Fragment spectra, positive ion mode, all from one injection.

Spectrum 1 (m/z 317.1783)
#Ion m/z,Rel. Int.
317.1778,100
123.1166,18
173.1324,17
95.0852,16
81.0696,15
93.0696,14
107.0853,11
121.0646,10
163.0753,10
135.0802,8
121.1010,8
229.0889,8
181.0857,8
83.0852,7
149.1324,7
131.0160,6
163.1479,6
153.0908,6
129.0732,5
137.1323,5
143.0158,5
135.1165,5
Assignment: Ranked ion formulas (unconfirmed): C16H29O4S+ (100% of fragment height). The first would be C16H28O4S as [M+H]+. Under C16H29O4S+: main product ions: 229.0889 C11H17O3S+, 181.0857 C10H13O3+, 173.1324 C13H17+, 163.1479 C12H19+, 163.0753 C10H11O2+, 153.0908 C9H13O2+, 149.1324 C11H17+, 143.0158 C6H7O2S+, 137.1323 C10H17+, 135.1165 C10H15+, 135.0802 C9H11O+, 131.0160 C5H7O2S+, 129.0732 C7H13S+, 123.1166 C9H15+, 121.1010 C9H13+, 121.0646 C8H9O+, 107.0853 C8H11+, 95.0852 C7H11+, 93.0696 C7H9+, 83.0852 C6H11+, 81.0696 C6H9+. It comes off at 5.8 min.

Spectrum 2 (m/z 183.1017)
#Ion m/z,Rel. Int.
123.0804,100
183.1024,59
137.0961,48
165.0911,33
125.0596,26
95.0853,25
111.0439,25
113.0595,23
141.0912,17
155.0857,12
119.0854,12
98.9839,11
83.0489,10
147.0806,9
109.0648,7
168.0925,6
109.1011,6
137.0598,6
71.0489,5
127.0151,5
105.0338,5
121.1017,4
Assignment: Ion C10H15O3+, likely [M+H]+ of C10H14O3; structure open. This scan alone may not settle the call. Estimated probability 0.80. It comes off at 6.2 min.
Assigned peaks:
- 71.0489 = C4H7O+
- 83.0489 = C5H7O+
- 95.0853 = C7H11+ (C3H4O3 lost)
- 105.0338 = C7H5O+ (C3H10O2 lost)
- 109.0648 = C7H9O+ (C3H6O2 lost)
- 109.1011 = C8H13+ (C2H2O3 lost)
- 111.0439 = C6H7O2+ (C4H8O lost)
- 113.0595 = C6H9O2+ (C4H6O lost)
- 119.0854 = C9H11+ (CH2O2 + H2O lost)
- 121.1017 = C9H13+ (CH2O3 lost)
- 123.0804 = C8H11O+ (C2H4O2 lost)
- 125.0596 = C7H9O2+ (C3H6O lost)
- 137.0598 = C8H9O2+ (C2H6O lost)
- 137.0961 = C9H13O+ (CH2O2 lost)
- 141.0912 = C8H13O2+ (C2H2O lost)
- 147.0806 = C10H11O+ (2 H2O lost)
- 165.0911 = C10H13O2+ (H2O lost)
- 183.1024 = C10H15O3+ precursor

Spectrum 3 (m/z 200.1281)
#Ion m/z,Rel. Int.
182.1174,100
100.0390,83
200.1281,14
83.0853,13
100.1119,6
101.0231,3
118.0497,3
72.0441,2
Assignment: [M+H]+ of C10H17NO3, probably 4-(cyclohexylamino)-4-oxobutanoic acid, O=C(O)CCC(=O)NC1CCCCC1. Likely class: Fatty Acyls. Estimated probability 0.72. It comes off at 6.4 min.
Possible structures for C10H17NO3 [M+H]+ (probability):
- 4-(cyclohexylamino)-4-oxobutanoic acid, O=C(O)CCC(=O)NC1CCCCC1 (0.72)
- something else (0.28)
Assigned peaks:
- 83.0853 = C6H11+ (*C1CCCCC1)
- 100.0390 = C4H6NO2+
- 100.1119 = C6H14N+ (*NC1CCCCC1)
- 182.1174 = C10H16NO2+ (H2O lost)
- 200.1281 = C10H18NO3+ precursor

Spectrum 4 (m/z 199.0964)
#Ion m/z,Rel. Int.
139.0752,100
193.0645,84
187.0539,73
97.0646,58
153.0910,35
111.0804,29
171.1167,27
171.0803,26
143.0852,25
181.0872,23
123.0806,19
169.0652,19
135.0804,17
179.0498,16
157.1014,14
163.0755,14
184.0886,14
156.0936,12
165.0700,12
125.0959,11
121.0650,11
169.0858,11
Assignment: Ion C10H15O4+, likely [M+H]+ of C10H14O4; structure open. It comes off at 6.7 min.

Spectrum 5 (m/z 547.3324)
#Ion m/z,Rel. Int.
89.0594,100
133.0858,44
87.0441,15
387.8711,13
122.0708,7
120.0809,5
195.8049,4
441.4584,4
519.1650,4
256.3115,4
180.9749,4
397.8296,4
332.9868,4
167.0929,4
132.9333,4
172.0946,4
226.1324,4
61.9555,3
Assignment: [M+H]+ of C24H50O13; best candidate, uncertain: dodecaethylene glycol, OCCOCCOCCOCCOCCOCCOCCOCCOCCOCCOCCOCCO. This ion alone may not settle the call. Estimated probability 0.56. It comes off at 6.9 min.
Assigned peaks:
- 87.0441 = C4H7O2+
- 89.0594 = C4H9O2+
- 133.0858 = C6H13O3+

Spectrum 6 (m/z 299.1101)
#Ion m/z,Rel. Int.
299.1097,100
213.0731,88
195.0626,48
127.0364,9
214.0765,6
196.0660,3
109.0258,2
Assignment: [M+Na]+ of C12H20O7, probably 3R-[3R-(3R-Hydroxybutyryloxy)-butyryloxy)buteric acid, CC(O)CC(=O)OC(C)CC(=O)OC(C)CC(=O)O. Estimated probability 0.71. It comes off at 7.2 min.
Possible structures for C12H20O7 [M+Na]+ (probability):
- 3R-[3R-(3R-Hydroxybutyryloxy)-butyryloxy)buteric acid, CC(O)CC(=O)OC(C)CC(=O)OC(C)CC(=O)O (0.71)
- something else (0.29)
Assigned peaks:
- 127.0364 = C4H8NaO3+
- 195.0626 = C8H12NaO4+
- 213.0731 = C8H14NaO5+ (C4H6O2 lost)
- 299.1097 = C12H20NaO7+ precursor

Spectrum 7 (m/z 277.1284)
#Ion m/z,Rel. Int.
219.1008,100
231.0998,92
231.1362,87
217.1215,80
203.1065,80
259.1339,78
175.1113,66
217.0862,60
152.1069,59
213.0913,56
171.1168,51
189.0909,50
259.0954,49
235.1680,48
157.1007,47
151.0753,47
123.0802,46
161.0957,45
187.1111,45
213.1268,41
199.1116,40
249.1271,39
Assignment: Composition C12H21O7+; not identified further. This ion alone may not settle the call. It comes off at 7.2 min.

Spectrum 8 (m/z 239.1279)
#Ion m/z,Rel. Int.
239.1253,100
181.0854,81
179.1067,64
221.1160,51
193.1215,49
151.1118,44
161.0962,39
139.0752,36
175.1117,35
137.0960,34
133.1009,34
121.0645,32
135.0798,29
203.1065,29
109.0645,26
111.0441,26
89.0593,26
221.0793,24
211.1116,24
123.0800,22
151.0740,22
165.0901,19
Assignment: Ion C13H19O4+, likely [M+H]+ of C13H18O4; structure open. This scan alone may not settle the call. Estimated probability 0.89. It comes off at 7.3 min.
Assigned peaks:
- 89.0593 = C4H9O2+
- 109.0645 = C7H9O+
- 111.0441 = C6H7O2+
- 121.0645 = C8H9O+
- 123.0800 = C8H11O+
- 133.1009 = C10H13+
- 135.0798 = C9H11O+
- 137.0960 = C9H13O+
- 139.0752 = C8H11O2+
- 151.1118 = C10H15O+ (C3H4O3 lost)
- 161.0962 = C11H13O+ (C2H6O3 lost)
- 165.0901 = C10H13O2+ (C3H6O2 lost)
- 175.1117 = C12H15O+ (CH2O2 + H2O lost)
- 179.1067 = C11H15O2+ (C2H4O2 lost)
- 181.0854 = C10H13O3+ (C3H6O lost)
- 193.1215 = C12H17O2+ (CH2O2 lost)
- 203.1065 = C13H15O2+ (2 H2O lost)
- 221.1160 = C13H17O3+ (H2O lost)
- 239.1253 = C13H19O4+ precursor

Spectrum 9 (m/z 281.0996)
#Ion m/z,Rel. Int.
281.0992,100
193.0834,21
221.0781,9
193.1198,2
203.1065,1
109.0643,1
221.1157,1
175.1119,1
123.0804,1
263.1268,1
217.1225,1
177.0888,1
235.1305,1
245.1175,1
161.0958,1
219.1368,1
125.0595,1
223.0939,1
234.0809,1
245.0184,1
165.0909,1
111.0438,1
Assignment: Ion C12H18NaO6+, likely [M+Na]+ of C12H18O6; structure open. Estimated probability 0.88. It comes off at 7.4 min.
Assigned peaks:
- 109.0643 = C7H9O+
- 123.0804 = C8H11O+
- 177.0888 = C9H14NaO2+
- 193.0834 = C9H14NaO3+ (C3H4O3 lost)
- 193.1198 = C10H18NaO2+ (C2O4 lost)
- 221.0781 = C10H14NaO4+ (C2H4O2 lost)
- 281.0992 = C12H18NaO6+ precursor

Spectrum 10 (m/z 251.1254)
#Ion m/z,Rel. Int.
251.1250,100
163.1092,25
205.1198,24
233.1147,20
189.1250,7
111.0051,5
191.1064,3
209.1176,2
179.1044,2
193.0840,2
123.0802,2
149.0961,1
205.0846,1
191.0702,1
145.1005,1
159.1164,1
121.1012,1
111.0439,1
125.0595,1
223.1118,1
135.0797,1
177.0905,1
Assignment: Ion C12H20NaO4+, likely [M+Na]+ of C12H20O4; structure open. Estimated probability 0.79. It comes off at 7.4 min.
Assigned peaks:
- 111.0051 = C3H4NaO3+
- 121.1012 = C9H13+
- 123.0802 = C8H11O+
- 145.1005 = C11H13+
- 149.0961 = C10H13O+
- 159.1164 = C12H15+ (H5NaO4 lost)
- 163.1092 = C9H16NaO+ (C3H4O3 lost)
- 179.1044 = C9H16NaO2+ (C3H4O2 lost)
- 189.1250 = C11H18NaO+ (CH2O3 lost)
- 191.1064 = C12H15O2+ (H5NaO2 lost)
- 193.0840 = C9H14NaO3+ (C3H6O lost)
- 205.1198 = C11H18NaO2+ (CH2O2 lost)
- 209.1176 = C12H17O3+ (H3NaO lost)
- 233.1147 = C12H18NaO3+ (H2O lost)
- 251.1250 = C12H20NaO4+ precursor

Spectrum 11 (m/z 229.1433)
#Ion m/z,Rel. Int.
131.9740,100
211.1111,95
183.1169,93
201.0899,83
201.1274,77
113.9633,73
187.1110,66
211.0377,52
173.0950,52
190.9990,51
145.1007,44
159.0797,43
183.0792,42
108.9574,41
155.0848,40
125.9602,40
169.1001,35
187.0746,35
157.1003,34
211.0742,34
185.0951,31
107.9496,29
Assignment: By mass alone: 169.1001 C13H13+, 157.1003 C12H13+. It comes off at 7.6 min.

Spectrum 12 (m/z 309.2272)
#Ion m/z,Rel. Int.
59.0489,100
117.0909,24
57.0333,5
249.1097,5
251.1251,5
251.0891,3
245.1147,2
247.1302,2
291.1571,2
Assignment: [M+H]+ of C15H32O6; best candidate, uncertain: PPG (5), CC(O)COC(C)COC(C)COC(C)COC(C)CO. This scan alone may not settle the call. Estimated probability 0.50. It comes off at 8.4 min.
Possible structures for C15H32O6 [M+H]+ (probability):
- PPG (5), CC(O)COC(C)COC(C)COC(C)COC(C)CO (0.50)
- CC(O)COC(C)COCC(C)OCC(C)OCC(C)O (0.08)
- CC(O)COCC(C)OC(C)COCC(C)OC(C)CO (0.03)
- something else (0.39)
Assigned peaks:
- 57.0333 = C3H5O+
- 59.0489 = C3H7O+
- 117.0909 = C6H13O2+

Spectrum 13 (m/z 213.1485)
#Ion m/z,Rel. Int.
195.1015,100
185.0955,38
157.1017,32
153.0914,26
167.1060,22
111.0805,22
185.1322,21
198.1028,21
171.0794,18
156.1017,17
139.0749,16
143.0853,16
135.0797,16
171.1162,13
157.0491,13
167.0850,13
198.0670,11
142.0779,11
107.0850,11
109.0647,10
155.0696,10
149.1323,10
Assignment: Ion formula probably C12H21O3+. It comes off at 8.6 min.

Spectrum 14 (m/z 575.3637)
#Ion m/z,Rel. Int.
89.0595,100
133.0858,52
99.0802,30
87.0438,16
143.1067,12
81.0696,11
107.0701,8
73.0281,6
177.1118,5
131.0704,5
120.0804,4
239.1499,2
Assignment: Ion formula probably C26H55O13+. Likely class: Organooxygen compounds. Estimated probability 0.81. It comes off at 8.6 min.
Assigned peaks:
- 73.0281 = C3H5O2+
- 81.0696 = C6H9+
- 87.0438 = C4H7O2+
- 89.0595 = C4H9O2+
- 99.0802 = C6H11O+
- 107.0701 = C4H11O3+
- 131.0704 = C6H11O3+
- 133.0858 = C6H13O3+
- 143.1067 = C8H15O2+
- 177.1118 = C8H17O4+

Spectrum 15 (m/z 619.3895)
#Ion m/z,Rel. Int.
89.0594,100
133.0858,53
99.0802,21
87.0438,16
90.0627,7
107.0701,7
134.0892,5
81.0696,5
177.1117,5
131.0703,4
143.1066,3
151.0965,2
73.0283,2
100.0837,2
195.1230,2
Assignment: Ion formula probably C28H59O14+. Estimated probability 0.65. It comes off at 8.9 min.
Assigned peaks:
- 81.0696 = C6H9+
- 87.0438 = C4H7O2+
- 89.0594 = C4H9O2+
- 99.0802 = C6H11O+
- 107.0701 = C4H11O3+
- 133.0858 = C6H13O3+
- 177.1117 = C8H17O4+

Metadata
Instrument: LTQ Orbitrap Elite
Study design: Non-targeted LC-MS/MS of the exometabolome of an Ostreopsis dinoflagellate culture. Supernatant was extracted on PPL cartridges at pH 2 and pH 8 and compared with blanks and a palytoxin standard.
Run type: blank
Data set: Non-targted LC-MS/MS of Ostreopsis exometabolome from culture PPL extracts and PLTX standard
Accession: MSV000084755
